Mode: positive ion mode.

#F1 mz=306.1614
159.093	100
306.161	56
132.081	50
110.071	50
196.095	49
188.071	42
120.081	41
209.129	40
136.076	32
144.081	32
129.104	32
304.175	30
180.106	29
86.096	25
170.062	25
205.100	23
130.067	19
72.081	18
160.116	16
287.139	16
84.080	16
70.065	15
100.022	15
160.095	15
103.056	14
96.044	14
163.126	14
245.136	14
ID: Tentative composition C19H20N3O+. Confidence 0.51. It comes off at 130 s.
Candidates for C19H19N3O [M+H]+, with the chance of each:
- NC(Cc1c[nH]c2ccccc12)C(=O)N1CCc2ccccc21, p=0.34
- other, p=0.66
Peak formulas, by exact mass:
- 306.161 C19H20N3O+ precursor
- 170.062 C11H8NO+
- 163.126 C10H15N2+
- 159.093 C10H11N2+
- 144.081 C10H10N+
- 136.076 C8H10NO+
- 132.081 C9H10N+
- 130.067 C9H8N+
- 129.104 C6H13N2O+
- 120.081 C8H10N+
- 110.071 C5H8N3+
- 103.056 C8H7+
- 96.044 C5H6NO+
- 86.096 C5H12N+
- 84.080 C5H10N+
- 72.081 C4H10N+
- 70.065 C4H8N+

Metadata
Organism: Homo sapiens
Acquired on: maXis
Sample: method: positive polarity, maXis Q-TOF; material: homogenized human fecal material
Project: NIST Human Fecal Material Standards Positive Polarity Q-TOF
